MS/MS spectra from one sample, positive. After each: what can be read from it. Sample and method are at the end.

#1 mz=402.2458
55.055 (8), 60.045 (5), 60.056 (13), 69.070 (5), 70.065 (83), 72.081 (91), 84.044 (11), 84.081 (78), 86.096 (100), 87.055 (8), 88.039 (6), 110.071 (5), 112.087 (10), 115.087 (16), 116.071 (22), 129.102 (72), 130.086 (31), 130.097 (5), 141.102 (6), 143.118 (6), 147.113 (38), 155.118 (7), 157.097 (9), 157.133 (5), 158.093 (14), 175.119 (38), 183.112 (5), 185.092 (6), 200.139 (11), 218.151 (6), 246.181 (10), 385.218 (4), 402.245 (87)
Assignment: Tentatively asparagylisoleucylarginine, CCC(C)C(NC(=O)C(N)CC(N)=O)C(=O)NC(CCCN=C(N)N)C(=O)O or a related isomer (C16H31N7O5, [M+H]+). Class: Polypeptides. RT 28 s.
Annotated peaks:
- 55.055: C4H7+
- 60.045: C2H6NO+
- 69.070: C5H9+
- 70.065: C4H8N+
- 72.081: C4H10N+
- 84.044: C4H6NO+
- 84.081: C5H10N+
- 86.096: C5H12N+
- 87.055: C3H7N2O+
- 88.039: C3H6NO2+
- 110.071: C5H8N3+
- 112.087: C5H10N3+
- 115.087: C5H11N2O+
- 116.071: C5H10NO2+
- 129.102: C6H13N2O+
- 130.086: C6H12NO2+
- 130.097: C5H12N3O+
- 141.102: C7H13N2O+
- 143.118: C7H15N2O+
- 147.113: C6H15N2O2+
- 155.118: C8H15N2O+
- 157.097: C7H13N2O2+
- 157.133: C8H17N2O+
- 158.093: C6H12N3O2+
- 175.119: C6H15N4O2+
- 183.112: C9H15N2O2+
- 185.092: C8H13N2O3+
- 200.139: C9H18N3O2+
- 218.151: C9H20N3O3+
- 246.181: C11H24N3O3+
- 385.218: C16H29N6O5+ loss of NH3
- 402.245: precursor

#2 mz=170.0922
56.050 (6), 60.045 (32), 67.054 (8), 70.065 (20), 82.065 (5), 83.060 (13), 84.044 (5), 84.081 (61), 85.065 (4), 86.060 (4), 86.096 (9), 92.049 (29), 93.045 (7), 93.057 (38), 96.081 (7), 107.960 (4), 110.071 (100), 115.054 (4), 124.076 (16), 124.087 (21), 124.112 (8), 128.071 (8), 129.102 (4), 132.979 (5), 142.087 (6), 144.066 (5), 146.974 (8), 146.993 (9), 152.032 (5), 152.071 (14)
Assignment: Neutral losses: CH2O2 to 124.087, C2H4O2 to 110.071. Ranked ion formulas (unconfirmed): C7H12N3O2+ (score 0.84, explains 85%). The first would be C7H11N3O2 as [M+H]+. Under C7H12N3O2+: fragments: 128.071 C6H10NO2+, 124.087 C6H10N3+, 110.071 C5H8N3+, 96.081 C6H10N+, 93.045 C5H5N2+, 92.049 C6H6N+, 86.096 C5H12N+, 86.060 C4H8NO+, 85.065 C5H9O+, 84.081 C5H10N+, 84.044 C4H6NO+, 83.060 C4H7N2+, 82.065 C5H8N+, 70.065 C4H8N+, 67.054 C5H7+, 60.045 C2H6NO+, 56.050 C3H6N+. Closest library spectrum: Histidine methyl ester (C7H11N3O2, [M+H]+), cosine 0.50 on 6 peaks; too weak to name it. RT 38 s.

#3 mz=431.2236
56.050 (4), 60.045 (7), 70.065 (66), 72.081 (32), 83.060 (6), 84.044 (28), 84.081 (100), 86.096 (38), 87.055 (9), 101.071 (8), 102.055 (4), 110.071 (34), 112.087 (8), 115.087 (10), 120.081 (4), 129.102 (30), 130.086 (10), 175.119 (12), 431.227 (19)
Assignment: Fragments with one fitting formula: 130.086 C6H12NO2+, 129.102 C6H13N2O+, 115.087 C5H11N2O+, 112.087 C5H10N3+, 110.071 C5H8N3+, 101.071 C4H9N2O+, 87.055 C3H7N2O+, 86.096 C5H12N+, 84.081 C5H10N+, 84.044 C4H6NO+, 83.060 C4H7N2+, 72.081 C4H10N+, 70.065 C4H8N+, 60.045 C2H6NO+. Possible markers: 110.071 (histidine immonium), 86.096 (leucine or isoleucine immonium), 84.081 (lysine or pipecolate immonium). No formula scored well. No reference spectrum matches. RT 50 s.

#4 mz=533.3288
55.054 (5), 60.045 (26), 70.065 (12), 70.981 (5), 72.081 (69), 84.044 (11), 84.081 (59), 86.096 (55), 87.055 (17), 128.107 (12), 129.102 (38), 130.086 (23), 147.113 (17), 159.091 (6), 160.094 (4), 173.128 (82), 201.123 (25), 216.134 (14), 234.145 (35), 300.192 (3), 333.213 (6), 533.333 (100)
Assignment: Fragments with one fitting formula: 173.128 C8H17N2O2+, 159.091 C10H11N2+, 147.113 C6H15N2O2+, 130.086 C6H12NO2+, 129.102 C6H13N2O+, 128.107 C7H14NO+, 87.055 C3H7N2O+, 86.096 C5H12N+, 84.081 C5H10N+, 84.044 C4H6NO+, 72.081 C4H10N+, 70.065 C4H8N+, 60.045 C2H6NO+, 55.054 C4H7+. Possible markers: 86.096 (leucine or isoleucine immonium), 84.081 (lysine or pipecolate immonium). Ranked ion formulas (unconfirmed): C23H45N6O8+ (score 0.39, explains 96%). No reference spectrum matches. RT 111 s.

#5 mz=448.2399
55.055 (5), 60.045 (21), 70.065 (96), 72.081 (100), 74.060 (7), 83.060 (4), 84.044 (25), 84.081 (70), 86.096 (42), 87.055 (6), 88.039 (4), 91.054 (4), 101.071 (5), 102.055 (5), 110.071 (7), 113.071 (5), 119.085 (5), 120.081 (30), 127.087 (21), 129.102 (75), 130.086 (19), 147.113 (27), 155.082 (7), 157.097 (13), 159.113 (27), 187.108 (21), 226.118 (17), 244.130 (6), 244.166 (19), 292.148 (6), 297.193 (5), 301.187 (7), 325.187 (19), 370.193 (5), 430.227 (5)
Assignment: Ion formula probably C18H34N5O8+. RT 122 s.
Annotated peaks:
- 55.055: C4H7+
- 60.045: C2H6NO+
- 70.065: C4H8N+
- 72.081: C4H10N+
- 74.060: C3H8NO+
- 83.060: C4H7N2+
- 84.044: C4H6NO+
- 84.081: C5H10N+
- 86.096: C5H12N+
- 87.055: C3H7N2O+
- 88.039: C3H6NO2+
- 91.054: C7H7+
- 101.071: C4H9N2O+
- 102.055: C4H8NO2+
- 110.071: C5H8N3+
- 113.071: C5H9N2O+
- 119.085: C9H11+
- 120.081: C8H10N+
- 127.087: C6H11N2O+
- 129.102: C6H13N2O+
- 130.086: C6H12NO2+
- 147.113: C6H15N2O2+
- 155.082: C7H11N2O2+
- 157.097: C7H13N2O2+
- 159.113: C7H15N2O2+
- 187.108: C8H15N2O3+
- 226.118: C10H16N3O3+
- 244.130: C10H18N3O4+
- 244.166: C11H22N3O3+
- 297.193: C14H25N4O3+
- 301.187: C13H25N4O4+
- 325.187: C15H25N4O4+
- 370.193: C12H28N5O8+ loss of C6H6

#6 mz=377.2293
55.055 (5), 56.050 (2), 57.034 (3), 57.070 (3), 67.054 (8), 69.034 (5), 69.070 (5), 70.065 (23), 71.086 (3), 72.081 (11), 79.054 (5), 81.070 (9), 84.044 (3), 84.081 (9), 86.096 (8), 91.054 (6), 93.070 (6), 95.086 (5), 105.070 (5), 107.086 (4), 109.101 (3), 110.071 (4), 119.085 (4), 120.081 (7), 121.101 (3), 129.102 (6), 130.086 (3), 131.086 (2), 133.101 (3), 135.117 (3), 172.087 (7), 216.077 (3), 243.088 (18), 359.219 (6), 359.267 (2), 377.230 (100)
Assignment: Neutral losses: H2O to 359.219. Ranked ion formulas (unconfirmed): C18H29N6O3+ (score 0.87, explains 92%). The first would be C18H28N6O3 as [M+H]+. Under C18H29N6O3+: main product ions: 359.219 C18H27N6O2+, 216.077 C11H10N3O2+, 172.087 C10H10N3+, 135.117 C10H15+, 133.101 C10H13+, 131.086 C10H11+, 130.086 C6H12NO2+, 129.102 C6H13N2O+, 121.101 C9H13+, 120.081 C8H10N+, 119.085 C9H11+, 110.071 C5H8N3+, 109.101 C8H13+, 107.086 C8H11+, 105.070 C8H9+, 95.086 C7H11+, 93.070 C7H9+, 91.054 C7H7+, 86.096 C5H12N+, 84.081 C5H10N+, 84.044 C4H6NO+, 81.070 C6H9+, 79.054 C6H7+, 72.081 C4H10N+, 71.086 C5H11+, 70.065 C4H8N+, 69.070 C5H9+, 69.034 C4H5O+, 67.054 C5H7+, 57.070 C4H9+, 57.034 C3H5O+, 56.050 C3H6N+, 55.055 C4H7+. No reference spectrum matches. RT 166 s.

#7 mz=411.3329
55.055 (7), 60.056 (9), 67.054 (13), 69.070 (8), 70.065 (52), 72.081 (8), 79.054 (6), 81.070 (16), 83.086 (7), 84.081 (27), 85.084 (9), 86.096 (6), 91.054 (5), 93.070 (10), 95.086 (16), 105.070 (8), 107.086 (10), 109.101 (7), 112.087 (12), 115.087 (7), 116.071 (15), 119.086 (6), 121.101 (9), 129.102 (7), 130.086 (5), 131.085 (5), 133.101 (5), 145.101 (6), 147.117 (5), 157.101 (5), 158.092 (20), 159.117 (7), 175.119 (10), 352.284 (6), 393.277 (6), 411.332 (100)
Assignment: Tentatively the lipid FA 16:1 amide of arginine (C22H42N4O3, [M+H]+). RT 171 s.
Annotated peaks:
- 55.055: C4H7+
- 67.054: C5H7+
- 69.070: C5H9+
- 70.065: C4H8N+
- 72.081: C4H10N+
- 79.054: C6H7+
- 81.070: C6H9+
- 83.086: C6H11+
- 84.081: C5H10N+
- 86.096: C5H12N+
- 91.054: C7H7+
- 93.070: C7H9+
- 95.086: C7H11+
- 105.070: C8H9+
- 107.086: C8H11+
- 109.101: C8H13+
- 112.087: C5H10N3+
- 115.087: C5H11N2O+
- 116.071: C5H10NO2+
- 119.086: C9H11+
- 121.101: C9H13+
- 129.102: C6H13N2O+
- 130.086: C6H12NO2+
- 131.085: C10H11+
- 133.101: C10H13+
- 145.101: C11H13+
- 147.117: C11H15+
- 157.101: C12H13+
- 158.092: C6H12N3O2+
- 159.117: C12H15+
- 175.119: C6H15N4O2+
- 352.284: C21H38NO3+ loss of CH5N3
- 411.332: precursor

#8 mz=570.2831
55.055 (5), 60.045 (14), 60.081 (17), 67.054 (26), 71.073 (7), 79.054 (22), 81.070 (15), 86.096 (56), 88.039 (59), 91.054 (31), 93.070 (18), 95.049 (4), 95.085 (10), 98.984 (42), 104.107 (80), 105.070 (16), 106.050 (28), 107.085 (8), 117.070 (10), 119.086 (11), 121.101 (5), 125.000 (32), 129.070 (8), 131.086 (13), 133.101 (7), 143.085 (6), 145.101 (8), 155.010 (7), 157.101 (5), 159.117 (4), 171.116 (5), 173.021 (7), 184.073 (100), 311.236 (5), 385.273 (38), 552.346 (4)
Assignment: Tentatively the lipid LPS 22:6 (C28H44NO9P, [M+H]+). RT 177 s.
Annotated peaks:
- 55.055: C4H7+
- 60.045: C2H6NO+
- 60.081: C3H10N+
- 67.054: C5H7+
- 79.054: C6H7+
- 81.070: C6H9+
- 86.096: C5H12N+
- 88.039: C3H6NO2+
- 91.054: C7H7+
- 93.070: C7H9+
- 95.049: C6H7O+
- 95.085: C7H11+
- 98.984: H4O4P+
- 104.107: C5H14NO+
- 105.070: C8H9+
- 106.050: C3H8NO3+
- 107.085: C8H11+
- 117.070: C9H9+
- 119.086: C9H11+
- 121.101: C9H13+
- 125.000: C2H6O4P+
- 129.070: C10H9+
- 131.086: C10H11+
- 133.101: C10H13+
- 143.085: C11H11+
- 145.101: C11H13+
- 155.010: C3H8O5P+
- 157.101: C12H13+
- 159.117: C12H15+
- 171.116: C13H15+
- 173.021: C3H10O6P+
- 184.073: C5H15NO4P+
- 311.236: C22H31O+
- 385.273: C25H37O3+

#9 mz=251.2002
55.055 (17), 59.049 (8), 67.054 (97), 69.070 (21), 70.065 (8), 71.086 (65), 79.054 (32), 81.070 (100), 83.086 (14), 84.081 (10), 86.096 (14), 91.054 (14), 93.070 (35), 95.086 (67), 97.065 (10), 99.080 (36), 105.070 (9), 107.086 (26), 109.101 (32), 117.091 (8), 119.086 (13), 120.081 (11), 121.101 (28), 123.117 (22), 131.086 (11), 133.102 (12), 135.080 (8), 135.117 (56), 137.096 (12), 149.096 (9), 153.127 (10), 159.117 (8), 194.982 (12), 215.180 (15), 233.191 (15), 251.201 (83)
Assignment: Neutral losses: H2O to 233.191, 2 H2O to 215.180. Fragments with one fitting formula: 153.127 C10H17O+, 149.096 C10H13O+, 137.096 C9H13O+, 135.117 C10H15+, 135.080 C9H11O+, 133.102 C10H13+, 123.117 C9H15+, 121.101 C9H13+, 119.086 C9H11+, 117.091 C6H13O2+, 109.101 C8H13+, 107.086 C8H11+, 105.070 C8H9+, 99.080 C6H11O+, 97.065 C6H9O+, 95.086 C7H11+, 93.070 C7H9+, 91.054 C7H7+, 86.096 C5H12N+, 83.086 C6H11+, 81.070 C6H9+, 79.054 C6H7+, 71.086 C5H11+, 69.070 C5H9+, 67.054 C5H7+, 59.049 C3H7O+, 55.055 C4H7+. No formula scored well. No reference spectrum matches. RT 179 s.

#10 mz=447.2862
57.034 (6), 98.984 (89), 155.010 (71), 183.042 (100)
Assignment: Ion formula probably C23H44O6P+. Another ion of the same compound would help confirm this. RT 205 s.
Annotated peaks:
- 57.034: C3H5O+
- 98.984: H4O4P+
- 155.010: C3H8O5P+
- 183.042: C5H12O5P+

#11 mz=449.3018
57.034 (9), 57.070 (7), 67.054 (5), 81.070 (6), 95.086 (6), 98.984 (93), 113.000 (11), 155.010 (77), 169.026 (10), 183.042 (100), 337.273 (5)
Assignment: Ion formula probably C23H46O6P+. RT 219 s.
Annotated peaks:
- 57.034: C3H5O+
- 57.070: C4H9+
- 67.054: C5H7+
- 81.070: C6H9+
- 95.086: C7H11+
- 98.984: H4O4P+
- 113.000: CH6O4P+
- 155.010: C3H8O5P+
- 169.026: C4H10O5P+
- 183.042: C5H12O5P+
- 337.273: C21H37O3+

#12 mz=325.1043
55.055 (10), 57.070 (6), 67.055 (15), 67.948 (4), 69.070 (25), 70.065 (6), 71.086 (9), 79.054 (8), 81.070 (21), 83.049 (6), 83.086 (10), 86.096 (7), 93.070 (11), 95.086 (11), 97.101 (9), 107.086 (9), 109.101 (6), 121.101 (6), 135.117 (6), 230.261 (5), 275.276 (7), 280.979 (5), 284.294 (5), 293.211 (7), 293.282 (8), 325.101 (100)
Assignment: Fragments with one fitting formula: 135.117 C10H15+, 121.101 C9H13+, 109.101 C8H13+, 107.086 C8H11+, 97.101 C7H13+, 95.086 C7H11+, 93.070 C7H9+, 86.096 C5H12N+, 83.086 C6H11+, 83.049 C5H7O+, 81.070 C6H9+, 79.054 C6H7+, 71.086 C5H11+, 70.065 C4H8N+, 69.070 C5H9+, 67.055 C5H7+, 57.070 C4H9+, 55.055 C4H7+. Possible markers: 86.096 (leucine or isoleucine immonium), 70.065 (proline immonium). No formula scored well. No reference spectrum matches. RT 225 s.

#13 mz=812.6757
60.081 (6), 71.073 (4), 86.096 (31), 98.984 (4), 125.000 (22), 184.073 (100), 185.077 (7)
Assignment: Fragments with one fitting formula: 86.096 C5H12N+, 60.081 C3H10N+. No formula scored well. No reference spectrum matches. RT 229 s.

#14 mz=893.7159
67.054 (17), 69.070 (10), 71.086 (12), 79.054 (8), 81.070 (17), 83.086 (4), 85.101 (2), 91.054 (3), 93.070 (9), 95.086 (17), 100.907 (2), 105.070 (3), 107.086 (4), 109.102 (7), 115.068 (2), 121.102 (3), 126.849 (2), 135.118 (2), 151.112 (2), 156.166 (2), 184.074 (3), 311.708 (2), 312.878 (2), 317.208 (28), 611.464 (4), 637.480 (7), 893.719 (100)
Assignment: Likely formula C55H98O7 ([M+Na]+, ion C55H98NaO7+). RT 306 s.
Annotated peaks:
- 67.054: C5H7+
- 69.070: C5H9+
- 71.086: C5H11+
- 79.054: C6H7+
- 81.070: C6H9+
- 83.086: C6H11+
- 85.101: C6H13+
- 91.054: C7H7+
- 93.070: C7H9+
- 95.086: C7H11+
- 105.070: C8H9+
- 107.086: C8H11+
- 109.102: C8H13+
- 121.102: C9H13+
- 151.112: C10H15O+
- 317.208: C18H30NaO3+
- 611.464: C37H64NaO5+
- 637.480: C39H66NaO5+
- 893.719: precursor

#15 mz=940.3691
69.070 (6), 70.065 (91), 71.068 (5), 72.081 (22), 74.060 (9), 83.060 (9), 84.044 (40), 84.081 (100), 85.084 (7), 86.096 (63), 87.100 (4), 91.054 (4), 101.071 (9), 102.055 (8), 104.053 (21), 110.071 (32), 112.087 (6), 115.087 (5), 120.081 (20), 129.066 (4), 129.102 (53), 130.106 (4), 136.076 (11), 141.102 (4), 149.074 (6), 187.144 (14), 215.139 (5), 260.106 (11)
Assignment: Fragments with one fitting formula: 136.076 C8H10NO+, 129.102 C6H13N2O+, 120.081 C8H10N+, 115.087 C5H11N2O+, 112.087 C5H10N3+, 110.071 C5H8N3+, 102.055 C4H8NO2+, 101.071 C4H9N2O+, 86.096 C5H12N+, 84.081 C5H10N+, 84.044 C4H6NO+, 83.060 C4H7N2+, 74.060 C3H8NO+, 72.081 C4H10N+, 70.065 C4H8N+, 69.070 C5H9+. Possible markers: 120.081 (phenylalanine immonium), 110.071 (histidine immonium), 86.096 (leucine or isoleucine immonium). No formula scored well. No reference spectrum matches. RT 368 s.

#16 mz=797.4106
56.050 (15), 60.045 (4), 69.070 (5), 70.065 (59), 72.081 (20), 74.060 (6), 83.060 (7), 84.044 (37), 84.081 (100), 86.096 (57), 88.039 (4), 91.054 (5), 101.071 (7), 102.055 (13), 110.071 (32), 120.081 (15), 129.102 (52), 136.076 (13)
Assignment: Fragments with one fitting formula: 136.076 C8H10NO+, 129.102 C6H13N2O+, 120.081 C8H10N+, 110.071 C5H8N3+, 102.055 C4H8NO2+, 101.071 C4H9N2O+, 86.096 C5H12N+, 84.081 C5H10N+, 84.044 C4H6NO+, 83.060 C4H7N2+, 74.060 C3H8NO+, 72.081 C4H10N+, 70.065 C4H8N+, 56.050 C3H6N+. Possible markers: 110.071 (histidine immonium), 86.096 (leucine or isoleucine immonium), 84.081 (lysine or pipecolate immonium). No formula scored well. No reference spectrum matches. RT 369 s.

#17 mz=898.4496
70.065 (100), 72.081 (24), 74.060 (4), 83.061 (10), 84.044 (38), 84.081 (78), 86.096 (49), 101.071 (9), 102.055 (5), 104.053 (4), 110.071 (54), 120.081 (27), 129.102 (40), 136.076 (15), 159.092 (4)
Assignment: Fragments with one fitting formula: 136.076 C8H10NO+, 129.102 C6H13N2O+, 120.081 C8H10N+, 110.071 C5H8N3+, 101.071 C4H9N2O+, 86.096 C5H12N+, 84.081 C5H10N+, 84.044 C4H6NO+, 83.061 C4H7N2+, 72.081 C4H10N+, 70.065 C4H8N+. Possible markers: 120.081 (phenylalanine immonium), 110.071 (histidine immonium), 86.096 (leucine or isoleucine immonium). No formula scored well. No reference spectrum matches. RT 371 s.

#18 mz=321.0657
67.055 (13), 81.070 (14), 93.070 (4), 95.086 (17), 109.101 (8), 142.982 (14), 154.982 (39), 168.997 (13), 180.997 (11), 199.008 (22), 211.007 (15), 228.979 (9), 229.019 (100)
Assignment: Fragments with one fitting formula: 109.101 C8H13+, 95.086 C7H11+, 81.070 C6H9+, 67.055 C5H7+. No formula scored well. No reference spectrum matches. RT 447 s.

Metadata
Organism: Mus musculus
Instrument: Q Exactive
Preparation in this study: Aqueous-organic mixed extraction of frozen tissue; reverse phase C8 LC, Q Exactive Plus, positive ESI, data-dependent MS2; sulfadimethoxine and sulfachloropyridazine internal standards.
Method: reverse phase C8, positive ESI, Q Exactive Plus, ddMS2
Treatment: uninfected control
Health: healthy
Material: cecum tissue
Time: 12 days post infection
Data set: Mice GIMap Large-Intestine Positive
